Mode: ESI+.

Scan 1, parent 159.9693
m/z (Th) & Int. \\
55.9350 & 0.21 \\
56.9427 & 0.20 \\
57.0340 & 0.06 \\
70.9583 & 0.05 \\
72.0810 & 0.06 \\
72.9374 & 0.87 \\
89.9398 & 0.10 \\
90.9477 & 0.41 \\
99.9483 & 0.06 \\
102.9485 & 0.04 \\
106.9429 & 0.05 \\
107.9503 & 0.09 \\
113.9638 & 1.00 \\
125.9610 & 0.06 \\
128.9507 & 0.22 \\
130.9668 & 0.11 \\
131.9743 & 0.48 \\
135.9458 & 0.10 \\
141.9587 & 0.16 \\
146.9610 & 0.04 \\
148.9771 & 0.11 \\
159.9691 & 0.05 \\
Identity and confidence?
Likely inorganic or metal-containing ion. tR 7 s.

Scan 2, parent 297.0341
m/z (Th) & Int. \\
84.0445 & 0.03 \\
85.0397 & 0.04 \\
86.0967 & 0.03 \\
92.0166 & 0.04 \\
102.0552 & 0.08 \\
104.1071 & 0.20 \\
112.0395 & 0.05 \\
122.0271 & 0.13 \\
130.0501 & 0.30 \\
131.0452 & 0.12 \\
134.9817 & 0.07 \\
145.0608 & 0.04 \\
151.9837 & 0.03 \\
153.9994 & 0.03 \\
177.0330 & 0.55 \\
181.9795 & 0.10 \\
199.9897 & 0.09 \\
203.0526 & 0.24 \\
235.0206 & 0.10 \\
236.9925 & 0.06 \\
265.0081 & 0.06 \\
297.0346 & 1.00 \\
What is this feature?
Best ion formula, uncertain: C7H15NaO9P+. Another ion of the same compound would help confirm this. tR 18 s.

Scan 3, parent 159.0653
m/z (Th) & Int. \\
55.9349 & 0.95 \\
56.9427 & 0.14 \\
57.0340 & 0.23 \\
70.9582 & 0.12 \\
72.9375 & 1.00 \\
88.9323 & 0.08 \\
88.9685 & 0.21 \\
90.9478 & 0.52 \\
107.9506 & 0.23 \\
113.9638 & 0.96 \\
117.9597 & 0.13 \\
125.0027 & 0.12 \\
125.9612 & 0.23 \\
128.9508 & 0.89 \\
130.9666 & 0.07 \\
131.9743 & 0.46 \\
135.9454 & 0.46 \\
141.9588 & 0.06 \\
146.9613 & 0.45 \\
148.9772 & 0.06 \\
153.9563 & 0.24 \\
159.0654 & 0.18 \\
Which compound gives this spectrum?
Best ion formula, uncertain: C7H11O4+. This scan alone may not settle the call. Much of the strong signal is not assigned to this ion. tR 12 s.

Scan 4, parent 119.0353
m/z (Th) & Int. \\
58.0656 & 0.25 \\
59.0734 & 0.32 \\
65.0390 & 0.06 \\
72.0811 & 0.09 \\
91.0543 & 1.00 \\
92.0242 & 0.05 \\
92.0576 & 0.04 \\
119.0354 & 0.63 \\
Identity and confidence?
Composition C5H3N4+; not identified further. Another ion of the same compound would help confirm this. tR 20 s.

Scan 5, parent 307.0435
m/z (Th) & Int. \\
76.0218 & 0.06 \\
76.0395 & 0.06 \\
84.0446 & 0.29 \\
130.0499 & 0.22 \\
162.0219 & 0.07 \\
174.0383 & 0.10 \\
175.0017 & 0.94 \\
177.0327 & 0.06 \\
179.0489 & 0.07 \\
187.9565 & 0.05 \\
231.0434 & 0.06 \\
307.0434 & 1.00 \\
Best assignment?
Tentatively Inosine, O=c1nc[nH]c2c1ncn2C1OC(CO)C(O)C1O (C10H12N4O5, [M+K]+). Another ion of the same compound would help confirm this. tR 16 s.
Peak formulas, by exact mass: m/z 76.0395 C2H6NO2+; m/z 84.0446 C4H6NO+; m/z 130.0499 C5H8NO3+ (loss of C5H4KN3O2); m/z 174.0383 C4H6N4O4+•; m/z 175.0017 C5H4KN4O+ (loss of C5H8O4); m/z 307.0434 C10H12KN4O5+ (precursor)

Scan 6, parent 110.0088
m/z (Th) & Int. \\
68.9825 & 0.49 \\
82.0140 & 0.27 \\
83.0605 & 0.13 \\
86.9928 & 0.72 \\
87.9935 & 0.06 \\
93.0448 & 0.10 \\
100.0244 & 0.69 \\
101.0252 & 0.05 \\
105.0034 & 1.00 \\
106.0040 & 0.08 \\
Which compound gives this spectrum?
Probably not a sample metabolite as such: magnesium adduct ion, MgC3H4NO2+. tR 13 s.

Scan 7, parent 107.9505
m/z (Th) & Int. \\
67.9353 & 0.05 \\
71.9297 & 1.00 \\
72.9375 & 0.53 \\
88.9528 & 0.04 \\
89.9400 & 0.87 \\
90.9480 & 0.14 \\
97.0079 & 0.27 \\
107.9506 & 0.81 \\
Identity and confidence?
Likely inorganic or metal-containing ion. tR 12 s.

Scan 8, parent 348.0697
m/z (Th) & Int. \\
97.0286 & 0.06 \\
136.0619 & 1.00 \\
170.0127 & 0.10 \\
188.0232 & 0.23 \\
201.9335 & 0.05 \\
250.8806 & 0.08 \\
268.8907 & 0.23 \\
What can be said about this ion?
[M+H]+ of C10H14N5O7P; a weak lead is adenosine 5'-monophosphate, Nc1ncnc2c1ncn2C1OC(COP(=O)(O)O)C(O)C1O or something close to it. tR 19 s.
Possible structures for C10H14N5O7P [M+H]+ (probability): adenosine 5'-monophosphate, Nc1ncnc2c1ncn2C1OC(COP(=O)(O)O)C(O)C1O: 0.28; 2'-Adenylic acid, Nc1ncnc2c1ncn2C1OC(CO)C(O)C1OP(=O)(O)O: 0.12; 3'-AMP, Nc1ncnc2c1ncn2C1OC(CO)C(OP(=O)(O)O)C1O: 0.05; none of these: 0.55
Peak formulas, by exact mass: m/z 97.0286 C5H5O2+; m/z 136.0619 C5H6N5+; m/z 170.0127 C7H7O3P+•; m/z 188.0232 C7H9O4P+•

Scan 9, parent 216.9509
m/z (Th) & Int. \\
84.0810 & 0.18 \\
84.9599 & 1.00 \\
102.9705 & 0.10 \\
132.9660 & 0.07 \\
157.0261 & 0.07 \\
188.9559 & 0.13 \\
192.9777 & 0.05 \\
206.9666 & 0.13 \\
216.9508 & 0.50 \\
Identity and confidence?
Likely inorganic or metal-containing ion. tR 13 s.

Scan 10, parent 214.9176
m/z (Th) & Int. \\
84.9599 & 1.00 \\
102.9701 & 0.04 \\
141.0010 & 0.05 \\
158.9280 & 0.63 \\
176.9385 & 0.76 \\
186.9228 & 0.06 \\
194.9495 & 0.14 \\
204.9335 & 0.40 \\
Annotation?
Likely inorganic or metal-containing ion. tR 5 s.

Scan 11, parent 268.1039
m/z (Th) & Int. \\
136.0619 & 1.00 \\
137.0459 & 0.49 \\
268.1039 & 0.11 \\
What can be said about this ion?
Likely Adenosine, Nc1ncnc2c1ncn2C1OC(CO)C(O)C1O (C10H13N5O4, [M+H]+). tR 21 s.
Possible structures for C10H13N5O4 [M+H]+ (probability): Adenosine, Nc1ncnc2c1ncn2C1OC(CO)C(O)C1O: 0.83; none of these: 0.17
Peak formulas, by exact mass: m/z 136.0619 C5H6N5+ protonated adenine; m/z 137.0459 C5H5N4O+ (loss of C5H9NO3); m/z 268.1039 C10H14N5O4+ (precursor)

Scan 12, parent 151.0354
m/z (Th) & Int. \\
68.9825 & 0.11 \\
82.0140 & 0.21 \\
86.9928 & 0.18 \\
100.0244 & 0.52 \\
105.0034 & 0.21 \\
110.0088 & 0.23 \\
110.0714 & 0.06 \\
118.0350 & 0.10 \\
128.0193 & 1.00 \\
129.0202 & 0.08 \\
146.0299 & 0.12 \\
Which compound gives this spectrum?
Probably not a sample metabolite as such: magnesium adduct ion, MgC5H7N2O2+. tR 13 s.

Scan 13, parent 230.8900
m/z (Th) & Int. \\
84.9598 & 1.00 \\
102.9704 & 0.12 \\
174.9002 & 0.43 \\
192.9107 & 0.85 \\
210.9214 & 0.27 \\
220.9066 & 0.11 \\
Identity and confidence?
Likely inorganic or metal-containing ion. tR 5 s.

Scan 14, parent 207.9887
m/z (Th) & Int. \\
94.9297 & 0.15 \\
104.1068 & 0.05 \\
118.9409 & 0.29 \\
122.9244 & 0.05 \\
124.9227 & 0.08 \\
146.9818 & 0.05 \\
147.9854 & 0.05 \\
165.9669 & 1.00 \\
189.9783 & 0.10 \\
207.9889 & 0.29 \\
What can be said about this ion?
Likely inorganic or metal-containing ion. tR 15 s.

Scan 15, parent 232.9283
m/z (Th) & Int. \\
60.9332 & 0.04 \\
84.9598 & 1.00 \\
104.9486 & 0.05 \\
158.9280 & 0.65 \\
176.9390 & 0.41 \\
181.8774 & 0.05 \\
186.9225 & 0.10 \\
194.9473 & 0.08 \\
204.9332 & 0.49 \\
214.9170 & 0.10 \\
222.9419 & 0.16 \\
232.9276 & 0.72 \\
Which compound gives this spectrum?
Likely inorganic or metal-containing ion. tR 8 s.

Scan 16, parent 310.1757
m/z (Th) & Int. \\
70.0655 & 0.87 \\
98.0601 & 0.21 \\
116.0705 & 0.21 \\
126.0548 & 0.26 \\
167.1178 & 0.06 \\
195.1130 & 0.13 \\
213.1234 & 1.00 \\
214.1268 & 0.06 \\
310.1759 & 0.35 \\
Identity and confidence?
[M+H]+ of C15H23N3O4; probably Pro-Pro-Pro, O=C(O)C1CCCN1C(=O)C1CCCN1C(=O)C1CCCN1 or a near isomer. Likely class: Polypeptides. tR 24 s.
Possible structures for C15H23N3O4 [M+H]+ (probability): Pro-Pro-Pro, O=C(O)C1CCCN1C(=O)C1CCCN1C(=O)C1CCCN1: 0.79; none of these: 0.21
Peak formulas, by exact mass: m/z 70.0655 C4H8N+; m/z 98.0601 C5H8NO+; m/z 116.0705 C5H10NO2+ (loss of C10H14N2O2); m/z 126.0548 C6H8NO2+ (loss of C9H16N2O2); m/z 167.1178 C9H15N2O+ (loss of C6H9NO3); m/z 195.1130 C10H15N2O2+ (loss of C5H9NO2); m/z 213.1234 C10H17N2O3+ (loss of C5H7NO); m/z 310.1759 C15H24N3O4+ (precursor)

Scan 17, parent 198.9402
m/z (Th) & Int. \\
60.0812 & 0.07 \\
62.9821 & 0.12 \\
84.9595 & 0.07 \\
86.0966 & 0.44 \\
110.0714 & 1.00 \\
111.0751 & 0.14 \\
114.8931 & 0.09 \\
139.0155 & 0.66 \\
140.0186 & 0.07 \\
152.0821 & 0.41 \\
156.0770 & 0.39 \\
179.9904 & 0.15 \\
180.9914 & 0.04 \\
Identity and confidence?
Formula: undetermined. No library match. tR 14 s.

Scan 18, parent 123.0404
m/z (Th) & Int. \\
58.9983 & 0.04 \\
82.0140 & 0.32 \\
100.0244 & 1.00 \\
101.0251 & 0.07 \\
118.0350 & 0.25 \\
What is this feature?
Probably not a sample metabolite as such: magnesium adduct ion, MgC4H7N2O+. tR 13 s.

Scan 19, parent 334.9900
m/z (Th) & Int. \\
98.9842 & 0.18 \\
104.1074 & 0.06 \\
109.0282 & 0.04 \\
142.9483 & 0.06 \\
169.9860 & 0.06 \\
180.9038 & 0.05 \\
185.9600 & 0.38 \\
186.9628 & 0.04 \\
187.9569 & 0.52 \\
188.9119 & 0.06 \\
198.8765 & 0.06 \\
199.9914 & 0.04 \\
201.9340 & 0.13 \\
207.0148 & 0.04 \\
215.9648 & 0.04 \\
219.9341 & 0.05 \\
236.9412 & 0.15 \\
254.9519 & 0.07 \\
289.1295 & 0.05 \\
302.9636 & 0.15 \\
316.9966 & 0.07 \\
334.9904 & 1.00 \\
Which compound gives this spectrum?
Likely inorganic or metal-containing ion. tR 17 s.

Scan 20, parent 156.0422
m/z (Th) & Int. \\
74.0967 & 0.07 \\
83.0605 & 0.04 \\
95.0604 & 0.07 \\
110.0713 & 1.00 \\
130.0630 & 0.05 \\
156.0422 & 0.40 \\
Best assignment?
Likely inorganic or metal-containing ion. This scan alone may not settle the call. tR 15 s.

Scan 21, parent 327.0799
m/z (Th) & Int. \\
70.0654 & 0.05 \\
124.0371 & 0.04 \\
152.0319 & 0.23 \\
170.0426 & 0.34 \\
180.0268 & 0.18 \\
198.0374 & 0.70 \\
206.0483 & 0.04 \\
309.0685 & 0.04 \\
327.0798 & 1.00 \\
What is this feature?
[M+Na]+ of C11H16N2O8; probably spaglumic acid, CC(=O)NC(CC(=O)O)C(=O)NC(CCC(=O)O)C(=O)O or a near isomer. tR 22 s.
Possible structures for C11H16N2O8 [M+Na]+ (probability): spaglumic acid, CC(=O)NC(CC(=O)O)C(=O)NC(CCC(=O)O)C(=O)O: 0.83; CC(=O)NC(CC(=O)NC(CCC(=O)O)C(=O)O)C(=O)O: 0.09; none of these: 0.08
Peak formulas, by exact mass: m/z 70.0654 C4H8N+; m/z 124.0371 C4H7NNaO2+; m/z 152.0319 C5H7NNaO3+ (loss of C6H9NO5); m/z 170.0426 C5H9NNaO4+ (loss of C6H7NO4); m/z 180.0268 C6H7NNaO4+ (loss of C5H9NO4); m/z 198.0374 C6H9NNaO5+ (loss of C5H7NO3); m/z 309.0685 C11H14N2NaO7+ (loss of H2O); m/z 327.0798 C11H16N2NaO8+ (precursor)

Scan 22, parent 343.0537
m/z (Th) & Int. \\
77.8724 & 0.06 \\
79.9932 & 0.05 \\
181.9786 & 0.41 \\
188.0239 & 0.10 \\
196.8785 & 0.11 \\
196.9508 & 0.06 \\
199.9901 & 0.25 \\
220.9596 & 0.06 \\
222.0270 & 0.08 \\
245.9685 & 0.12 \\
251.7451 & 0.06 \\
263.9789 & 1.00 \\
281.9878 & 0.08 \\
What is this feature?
Likely inorganic or metal-containing ion. tR 18 s.

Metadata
Organism or sample type: Mus musculus
Acquired on: Q Exactive
Study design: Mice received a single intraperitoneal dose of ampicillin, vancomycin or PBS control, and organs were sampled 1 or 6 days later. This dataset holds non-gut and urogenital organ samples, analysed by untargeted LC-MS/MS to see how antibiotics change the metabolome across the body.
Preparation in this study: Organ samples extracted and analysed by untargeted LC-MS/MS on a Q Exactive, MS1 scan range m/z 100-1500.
Sample metadata: sex: female
Data set: ABX 3D Mouse Plates 22-28
